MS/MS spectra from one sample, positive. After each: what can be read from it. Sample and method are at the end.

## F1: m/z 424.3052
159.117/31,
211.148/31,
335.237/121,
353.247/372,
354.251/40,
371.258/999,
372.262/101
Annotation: Likely 3-Dehydrocholic acid, CC(CCC(=O)O)C1CCC2C3C(O)CC4CC(=O)CCC4(C)C3CC(O)C12C or a close isomer (C24H38O5, [M+NH4]+). tR 252 s.
Candidates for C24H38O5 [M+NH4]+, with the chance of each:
3-Dehydrocholic acid, CC(CCC(=O)O)C1CCC2C3C(O)CC4CC(=O)CCC4(C)C3CC(O)C12C 0.39
other 0.61
Annotated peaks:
m/z 335.237 C24H31O+ (H11NO4 lost)
m/z 353.247 C24H33O2+ (H9NO3 lost)
m/z 371.258 C24H35O3+ (2 H2O + NH3 lost)

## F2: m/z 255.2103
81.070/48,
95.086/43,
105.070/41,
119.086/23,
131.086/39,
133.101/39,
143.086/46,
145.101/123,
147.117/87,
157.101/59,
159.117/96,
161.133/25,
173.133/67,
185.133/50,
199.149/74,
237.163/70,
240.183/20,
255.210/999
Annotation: Neutral losses: C4H8 to 199.149. Small ions: 173.133 C13H17+, 161.133 C12H17+, 159.117 C12H15+, 157.101 C12H13+, 147.117 C11H15+, 145.101 C11H13+, 143.086 C11H11+, 133.101 C10H13+, 131.086 C10H11+, 119.086 C9H11+, 105.070 C8H9+, 95.086 C7H11+, 81.070 C6H9+. tR 256 s.

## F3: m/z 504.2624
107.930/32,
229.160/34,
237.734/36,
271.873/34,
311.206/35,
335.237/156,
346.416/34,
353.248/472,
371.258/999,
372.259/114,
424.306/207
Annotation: The ion is C24H42NO8S+. This scan alone may not settle the call. tR 251 s.

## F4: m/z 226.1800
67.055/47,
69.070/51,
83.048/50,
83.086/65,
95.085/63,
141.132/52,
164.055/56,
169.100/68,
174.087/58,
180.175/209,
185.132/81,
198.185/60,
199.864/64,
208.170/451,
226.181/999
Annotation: C13H24NO2+; most likely C13H23NO2 as [M+H]+. No structure assigned. tR 260 s.
Annotated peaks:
m/z 67.055 C5H7+
m/z 69.070 C5H9+
m/z 83.048 C5H7O+
m/z 83.086 C6H11+
m/z 95.085 C7H11+
m/z 180.175 C12H22N+ (CH2O2 lost)
m/z 198.185 C12H24NO+ (CO lost)
m/z 208.170 C13H22NO+ (H2O lost)
m/z 226.181 precursor

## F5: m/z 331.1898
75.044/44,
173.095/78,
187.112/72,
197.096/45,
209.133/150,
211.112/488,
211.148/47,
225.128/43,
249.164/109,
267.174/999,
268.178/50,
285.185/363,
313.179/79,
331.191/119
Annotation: Tentatively 15-Hydroxy-7-oxodehydroabietic acid, CC(C)(O)c1ccc2c(c1)C(=O)CC1C(C)(C(=O)O)CCCC21C or a related isomer (C20H26O4, [M+H]+). Likely class: Prenol lipids. tR 229 s.
Candidates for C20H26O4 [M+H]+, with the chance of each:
15-Hydroxy-7-oxodehydroabietic acid, CC(C)(O)c1ccc2c(c1)C(=O)CC1C(C)(C(=O)O)CCCC21C 0.24
C=C(CO)c1ccc2c(c1)C(O)CC1C(C)(C(=O)O)CCCC21C 0.12
other 0.64
Annotated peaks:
m/z 75.044 C3H7O2+
m/z 173.095 C12H13O+
m/z 187.112 C13H15O+
m/z 197.096 C14H13O+
m/z 209.133 C16H17+
m/z 211.112 C15H15O+
m/z 211.148 C16H19+
m/z 225.128 C16H17O+
m/z 249.164 C19H21+ (CH6O4 lost)
m/z 267.174 C19H23O+ (CH2O2 + H2O lost)
m/z 285.185 C19H25O2+ (CH2O2 lost)
m/z 313.179 C20H25O3+ (H2O lost)
m/z 331.191 precursor

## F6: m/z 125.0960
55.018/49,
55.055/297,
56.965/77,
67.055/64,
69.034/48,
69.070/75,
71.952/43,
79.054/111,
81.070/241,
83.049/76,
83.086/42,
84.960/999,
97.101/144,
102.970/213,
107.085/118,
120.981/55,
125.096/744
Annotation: C8H13O+; most likely C8H12O as [M+H]+. No structure assigned. tR 247 s.

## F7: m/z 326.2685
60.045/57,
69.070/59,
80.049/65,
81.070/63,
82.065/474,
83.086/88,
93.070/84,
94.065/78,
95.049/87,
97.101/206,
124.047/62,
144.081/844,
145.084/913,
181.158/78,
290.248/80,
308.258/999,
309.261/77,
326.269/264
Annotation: Tentatively the lipid Cer 19:2;O2 (C19H35NO3, [M+H]+). tR 232 s.
Annotated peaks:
m/z 60.045 C2H6NO+
m/z 69.070 C5H9+
m/z 80.049 C5H6N+
m/z 81.070 C6H9+
m/z 82.065 C5H8N+
m/z 83.086 C6H11+
m/z 93.070 C7H9+
m/z 94.065 C6H8N+
m/z 95.049 C6H7O+
m/z 97.101 C7H13+
m/z 144.081 C10H10N+
m/z 181.158 C12H21O+
m/z 290.248 C19H32NO+ (2 H2O lost)
m/z 308.258 C19H34NO2+ (H2O lost)
m/z 326.269 precursor

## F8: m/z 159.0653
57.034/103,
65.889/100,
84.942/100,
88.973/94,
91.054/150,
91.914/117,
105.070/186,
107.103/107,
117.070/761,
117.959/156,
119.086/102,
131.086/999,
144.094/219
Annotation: Small ions: 105.070 C8H9+, 91.054 C7H7+, 57.034 C3H5O+. Often a marker: 91.054 (benzyl or tropylium); isomers are possible. tR 235 s.

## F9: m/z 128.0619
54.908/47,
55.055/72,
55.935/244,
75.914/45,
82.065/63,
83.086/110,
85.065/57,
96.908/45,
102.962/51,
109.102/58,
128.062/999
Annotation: Likely inorganic or metal-containing ion. This scan alone may not settle the call. tR 253 s.

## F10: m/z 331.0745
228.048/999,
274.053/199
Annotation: Tentative composition C16H15N2O4S+. tR 262 s.
Candidates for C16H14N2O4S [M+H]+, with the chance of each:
CC(C(=O)NCC(=O)O)c1ccc2oc(-c3cccs3)nc2c1 (in silico) 0.12
other 0.88
Annotated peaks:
m/z 228.048 C13H10NOS+
m/z 274.053 C14H12NO3S+ (C2H3NO lost)

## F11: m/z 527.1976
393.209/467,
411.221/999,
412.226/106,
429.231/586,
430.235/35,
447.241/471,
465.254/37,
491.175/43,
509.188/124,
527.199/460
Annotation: Formula candidates: C25H36ClN2O6S+ 0.10. Neutral losses: H2O to 509.188, SO3 to 447.241. tR 256 s.

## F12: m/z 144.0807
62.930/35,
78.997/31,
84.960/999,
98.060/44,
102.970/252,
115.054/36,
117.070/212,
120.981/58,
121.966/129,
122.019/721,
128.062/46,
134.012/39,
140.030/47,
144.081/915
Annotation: Tentative composition C10H10N+. This spectrum alone may not be enough to confirm it. Some main peaks are unassigned, so the spectrum may be mixed. tR 233 s.

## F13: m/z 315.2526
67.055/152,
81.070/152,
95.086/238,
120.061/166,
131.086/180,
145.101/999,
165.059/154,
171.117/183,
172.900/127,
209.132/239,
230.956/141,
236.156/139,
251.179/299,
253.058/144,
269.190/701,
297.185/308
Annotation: Tentative composition C18H35O4+. Another ion of the same compound would help confirm this. tR 262 s.

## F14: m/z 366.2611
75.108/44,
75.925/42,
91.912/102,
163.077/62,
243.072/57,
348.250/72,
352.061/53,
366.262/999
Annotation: Tentative composition C19H37NNaO4+. This scan alone may not settle the call. tR 232 s.

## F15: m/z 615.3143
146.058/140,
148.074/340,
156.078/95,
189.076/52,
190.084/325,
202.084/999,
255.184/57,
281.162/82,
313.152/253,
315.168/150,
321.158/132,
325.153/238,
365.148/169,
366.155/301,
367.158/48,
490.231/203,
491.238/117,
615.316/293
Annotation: [M+Na]+ of C33H44N4O6; best candidate, uncertain: Urobilinogen, CCC1=C(C)C(Cc2[nH]c(Cc3[nH]c(CC4NC(=O)C(C)=C4CC)c(C)c3CCC(=O)O)c(CCC(=O)O)c2C)NC1=O. tR 230 s.
Candidates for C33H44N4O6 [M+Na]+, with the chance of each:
Urobilinogen, CCC1=C(C)C(Cc2[nH]c(Cc3[nH]c(CC4NC(=O)C(C)=C4CC)c(C)c3CCC(=O)O)c(CCC(=O)O)c2C)NC1=O 0.63
CCC1=C(C)C(Cc2[nH]c(Cc3[nH]c(CC4NC(=O)C(CC)=C4C)c(C)c3CCC(=O)O)c(CCC(=O)O)c2C)NC1=O 0.04
other 0.33
Annotated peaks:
m/z 146.058 C7H9NNaO+
m/z 148.074 C7H11NNaO+
m/z 156.078 C9H11NNa+
m/z 189.076 C8H13O5+
m/z 190.084 C9H13NNaO2+
m/z 202.084 C10H13NNaO2+
m/z 255.184 C15H24N2Na+
m/z 315.168 C16H24N2NaO3+
m/z 321.158 C18H22N2NaO2+
m/z 325.153 C17H22N2NaO3+
m/z 365.148 C19H22N2NaO4+
m/z 490.231 C26H33N3NaO5+
m/z 491.238 C26H34N3NaO5+•
m/z 615.316 precursor

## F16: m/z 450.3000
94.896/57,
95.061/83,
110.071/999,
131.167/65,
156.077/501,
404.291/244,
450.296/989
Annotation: Small ions: 156.077 C6H10N3O2+, 110.071 C5H8N3+, 95.061 C5H7N2+. Often a marker: 110.071 (histidine immonium); isomers are possible. tR 233 s.

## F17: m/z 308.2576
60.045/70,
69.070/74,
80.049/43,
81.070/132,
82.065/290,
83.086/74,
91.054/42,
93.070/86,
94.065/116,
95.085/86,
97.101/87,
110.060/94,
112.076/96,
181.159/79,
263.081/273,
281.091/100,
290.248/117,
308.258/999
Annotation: The ion is C19H34NO2+. This scan alone may not settle the call. tR 232 s.
Candidates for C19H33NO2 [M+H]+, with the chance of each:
CCC=C(C)C(O)CC(C)C=C1CN2CCCC2C(C)(O)C1 0.13
3-methyl-4-tridecyl-1H-pyrrole-2-carboxylic acid, CCCCCCCCCCCCCc1c[nH]c(C(=O)O)c1C 0.07
COC(C(C)C(C)C(O)C1=CCC(C)C=C1)C1CCCN1C 0.06
other 0.74
Annotated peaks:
m/z 60.045 C2H6NO+
m/z 69.070 C5H9+
m/z 80.049 C5H6N+
m/z 81.070 C6H9+
m/z 82.065 C5H8N+
m/z 83.086 C6H11+
m/z 91.054 C7H7+
m/z 93.070 C7H9+
m/z 94.065 C6H8N+
m/z 95.085 C7H11+
m/z 97.101 C7H13+
m/z 110.060 C6H8NO+
m/z 112.076 C6H10NO+
m/z 181.159 C12H21O+
m/z 290.248 C19H32NO+ (H2O lost)
m/z 308.258 precursor

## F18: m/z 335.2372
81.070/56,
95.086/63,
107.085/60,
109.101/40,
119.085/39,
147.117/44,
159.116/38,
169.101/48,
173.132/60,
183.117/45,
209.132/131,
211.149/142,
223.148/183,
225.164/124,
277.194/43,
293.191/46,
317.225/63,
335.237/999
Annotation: Tentative composition C24H31O+. tR 245 s.
Annotated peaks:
m/z 81.070 C6H9+
m/z 95.086 C7H11+
m/z 107.085 C8H11+
m/z 109.101 C8H13+
m/z 119.085 C9H11+
m/z 147.117 C11H15+
m/z 159.116 C12H15+
m/z 169.101 C13H13+
m/z 173.132 C13H17+
m/z 183.117 C14H15+
m/z 209.132 C16H17+
m/z 211.149 C16H19+
m/z 223.148 C17H19+
m/z 225.164 C17H21+
m/z 277.194 C21H25+ (C3H6O lost)
m/z 293.191 C21H25O+ (C3H6 lost)
m/z 335.237 precursor

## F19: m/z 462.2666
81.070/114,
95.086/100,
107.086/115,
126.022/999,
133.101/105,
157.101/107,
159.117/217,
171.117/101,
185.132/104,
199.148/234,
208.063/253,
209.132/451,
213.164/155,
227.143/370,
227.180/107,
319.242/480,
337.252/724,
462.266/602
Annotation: Tentative composition C26H40NO4S+. tR 247 s.
Annotated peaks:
m/z 81.070 C6H9+
m/z 95.086 C7H11+
m/z 107.086 C8H11+
m/z 126.022 C2H8NO3S+
m/z 133.101 C10H13+
m/z 157.101 C12H13+
m/z 159.117 C12H15+
m/z 171.117 C13H15+
m/z 185.132 C14H17+
m/z 199.148 C15H19+
m/z 208.063 C7H14NO4S+
m/z 209.132 C16H17+
m/z 213.164 C16H21+
m/z 227.143 C16H19O+
m/z 227.180 C17H23+
m/z 319.242 C24H31+
m/z 337.252 C24H33O+
m/z 462.266 precursor

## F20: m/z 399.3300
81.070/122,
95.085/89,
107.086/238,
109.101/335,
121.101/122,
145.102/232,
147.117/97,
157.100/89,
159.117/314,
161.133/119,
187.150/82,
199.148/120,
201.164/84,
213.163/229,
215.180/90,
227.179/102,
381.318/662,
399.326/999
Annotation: Small ions: 161.133 C12H17+, 159.117 C12H15+, 147.117 C11H15+, 145.102 C11H13+, 121.101 C9H13+, 109.101 C8H13+, 107.086 C8H11+, 95.085 C7H11+, 81.070 C6H9+. tR 264 s.

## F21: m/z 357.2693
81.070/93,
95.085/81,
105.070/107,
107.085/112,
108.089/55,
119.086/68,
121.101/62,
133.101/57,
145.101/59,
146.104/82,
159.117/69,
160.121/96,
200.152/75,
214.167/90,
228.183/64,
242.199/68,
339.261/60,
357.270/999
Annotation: Small ions: 145.101 C11H13+, 133.101 C10H13+, 121.101 C9H13+, 119.086 C9H11+, 107.085 C8H11+, 105.070 C8H9+, 95.085 C7H11+, 81.070 C6H9+. tR 259 s.

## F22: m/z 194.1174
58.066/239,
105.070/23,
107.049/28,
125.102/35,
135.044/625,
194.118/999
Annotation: [M]+ of C11H16NO2; best candidate, uncertain: (4-carboxyphenyl)methyl-trimethylazanium, C[N+](C)(C)Cc1ccc(C(=O)O)cc1. tR 234 s.
Candidates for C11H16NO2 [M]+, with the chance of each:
(4-carboxyphenyl)methyl-trimethylazanium, C[N+](C)(C)Cc1ccc(C(=O)O)cc1 0.57
(3-carboxyphenyl)methyl-trimethylazanium, C[N+](C)(C)Cc1cccc(C(=O)O)c1 0.06
other 0.37
Annotated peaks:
m/z 58.066 C3H8N+
m/z 107.049 C7H7O+ (C4H9NO lost)
m/z 135.044 C8H7O2+ (C3H9N lost)
m/z 194.118 precursor

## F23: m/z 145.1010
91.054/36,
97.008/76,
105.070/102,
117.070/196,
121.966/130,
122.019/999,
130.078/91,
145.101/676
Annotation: The ion is C11H13+. Some main peaks are unassigned, so the spectrum may be mixed. tR 235 s.

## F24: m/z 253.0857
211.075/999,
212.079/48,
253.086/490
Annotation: C16H13O3+; most likely C16H12O3 as [M+H]+. No structure assigned. tR 234 s.
Annotated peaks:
m/z 211.075 C14H11O2+ (C2H2O lost)
m/z 253.086 precursor

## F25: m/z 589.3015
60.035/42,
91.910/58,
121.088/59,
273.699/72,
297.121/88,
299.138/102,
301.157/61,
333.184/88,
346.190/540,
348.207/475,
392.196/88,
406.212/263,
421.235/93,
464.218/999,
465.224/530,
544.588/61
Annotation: C33H41N4O6+; most likely C33H40N4O6 as [M+H]+. No structure assigned. Likely class: Tetrapyrroles and derivatives. tR 259 s.
Candidates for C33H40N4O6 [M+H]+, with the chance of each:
CC=C1C(=CC2=NC(=Cc3[nH]c(CC4NC(=O)C(CC)=C4C)c(C)c3CCC(=O)O)C(CCC(=O)O)=C2C)NC(=O)C1C (in silico) 0.10
other 0.90
Annotated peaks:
m/z 346.190 C22H24N3O+
m/z 348.207 C22H26N3O+
m/z 392.196 C23H26N3O3+
m/z 406.212 C24H28N3O3+
m/z 464.218 C26H30N3O5+

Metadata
Sample origin: Mus musculus
Mass spectrometer: Q Exactive
Sample metadata: treatment: heat-killed Mycobacterium vaccae immunization (vs vehicle); method: C18 reverse phase, positive mode, Q Exactive; social defeat: SD; setting: normal light:dark cycle; strain: C57BL/6N; latitude and longitude as deposited: 40.10 N, 107.25 W; time: day 48; material: feces
Data set: ONR Primary - Stool
Tags: GNPS, stool, sleep, metabolomics
